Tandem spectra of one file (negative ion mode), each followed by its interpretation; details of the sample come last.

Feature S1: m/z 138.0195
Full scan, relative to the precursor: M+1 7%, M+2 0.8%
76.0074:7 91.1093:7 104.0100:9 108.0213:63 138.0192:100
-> C6H4NO3-; most likely C6H5NO3 as [M-H]-. No structure assigned. tR 758 s. Energy setting: 35.

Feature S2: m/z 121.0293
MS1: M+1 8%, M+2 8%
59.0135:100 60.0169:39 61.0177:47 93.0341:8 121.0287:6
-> C7H5O2-; most likely C7H6O2 as [M-H]-. No structure assigned. tR 759 s. Energy setting: 35.

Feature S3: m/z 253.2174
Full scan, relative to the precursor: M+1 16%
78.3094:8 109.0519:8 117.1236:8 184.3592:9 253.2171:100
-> Tentative composition C16H29O2-. This scan alone may not settle the call. tR 750 s. Energy setting: 35.

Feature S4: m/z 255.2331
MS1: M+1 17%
59.0135:100[C2H3O2-] 156.9903:5 255.2326:73[C16H31O2- precursor]
-> C16H31O2-; most likely C16H32O2 as [M-H]-. No structure assigned. tR 744 s. Energy setting: 35.
Chance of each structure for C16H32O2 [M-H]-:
- Tetradecyl acetate, CCCCCCCCCCCCCCOC(C)=O, p=0.15
- tetradecan-2-yl acetate, CCCCCCCCCCCCC(C)OC(C)=O, p=0.03
- tetradecan-5-yl acetate, CCCCCCCCCC(CCCC)OC(C)=O, p=0.03
- none of these, p=0.79

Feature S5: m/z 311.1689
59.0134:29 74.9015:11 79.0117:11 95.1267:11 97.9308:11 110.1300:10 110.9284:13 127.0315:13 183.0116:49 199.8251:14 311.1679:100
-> Tentative composition C17H27O3S-. This scan alone may not settle the call. The spectrum may be mixed. tR 752 s. Energy setting: 35.

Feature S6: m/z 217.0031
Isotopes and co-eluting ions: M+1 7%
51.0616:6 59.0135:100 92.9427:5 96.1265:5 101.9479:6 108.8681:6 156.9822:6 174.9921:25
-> Mass differences fit C2H2O to 174.9921. Candidate ion formulas, none certain: C4H11O6P2-, score 0.25; C5H5N4O4S-, score 0.11. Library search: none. tR 758 s. Energy setting: 35.

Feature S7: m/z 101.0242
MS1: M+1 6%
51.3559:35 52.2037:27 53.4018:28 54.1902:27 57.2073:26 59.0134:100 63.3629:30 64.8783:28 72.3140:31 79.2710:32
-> The ion is C4H5O3-. This scan alone may not settle the call. Some main peaks are unassigned, so the spectrum may be mixed. tR 766 s. Energy setting: 35.

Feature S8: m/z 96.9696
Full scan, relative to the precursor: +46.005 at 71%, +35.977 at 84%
60.9928:100[CHO3-] 67.0724:8 69.0348:8 69.9087:8 78.9587:90[CClO2-]
-> The ion is CH2ClO3-. This scan alone may not settle the call. tR 748 s. Energy setting: 35.

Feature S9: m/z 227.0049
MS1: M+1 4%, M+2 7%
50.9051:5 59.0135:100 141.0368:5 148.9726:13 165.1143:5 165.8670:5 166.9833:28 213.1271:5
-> Mass differences fit C2H4O2 to 166.9833. Candidate ion formulas, none certain: C6H11O5S2-, score 0.14. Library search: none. tR 764 s. Energy setting: 35.

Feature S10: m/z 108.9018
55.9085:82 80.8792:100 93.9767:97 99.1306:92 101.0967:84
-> Likely inorganic or metal-containing ion. tR 760 s. Energy setting: 35.

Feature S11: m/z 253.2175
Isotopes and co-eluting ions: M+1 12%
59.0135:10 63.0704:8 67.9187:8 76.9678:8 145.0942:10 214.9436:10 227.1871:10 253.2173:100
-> Tentative composition C16H29O2-. tR 765 s. Energy setting: 35.

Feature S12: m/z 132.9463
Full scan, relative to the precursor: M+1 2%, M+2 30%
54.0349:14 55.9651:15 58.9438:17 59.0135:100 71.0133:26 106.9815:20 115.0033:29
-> No confident formula. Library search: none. tR 753 s. Energy setting: 35.

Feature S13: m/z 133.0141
50.8217:16 52.6631:17 53.2969:19 59.0135:100[C2H3O2-] 60.3534:17 60.3802:19 63.2755:17 71.0134:50[C3H3O2-] 75.3162:18 76.4978:18 115.0031:28[C4H3O4-]
-> The ion is C4H5O5-. The spectrum may be mixed. tR 745 s. Energy setting: 35.

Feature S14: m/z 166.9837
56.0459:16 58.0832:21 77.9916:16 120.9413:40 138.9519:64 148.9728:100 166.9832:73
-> Likely inorganic or metal-containing ion. tR 743 s. Energy setting: 35.

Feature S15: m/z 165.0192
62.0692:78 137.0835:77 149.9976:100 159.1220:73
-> Tentative composition C8H5O4-. Some main peaks are unassigned, so the spectrum may be mixed. tR 761 s. Energy setting: 35.

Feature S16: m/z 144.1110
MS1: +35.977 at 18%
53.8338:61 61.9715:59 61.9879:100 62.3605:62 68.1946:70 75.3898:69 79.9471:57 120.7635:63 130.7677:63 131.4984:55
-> Tentative composition C8H15O2-. The selected precursor is its M+1 isotope peak. tR 747 s. Energy setting: 35.

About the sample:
Species: Vibrio cholerae
Acquired on: Thermo Fusion Orbitrap
Study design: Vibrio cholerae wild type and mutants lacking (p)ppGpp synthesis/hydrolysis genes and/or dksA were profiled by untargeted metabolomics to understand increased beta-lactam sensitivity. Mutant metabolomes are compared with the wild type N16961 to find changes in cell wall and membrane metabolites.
Run details: material: bacterial cells; method: hilic neg; strain: N16961 background; sample source: Bacterial origin; factor: mutanat
Project: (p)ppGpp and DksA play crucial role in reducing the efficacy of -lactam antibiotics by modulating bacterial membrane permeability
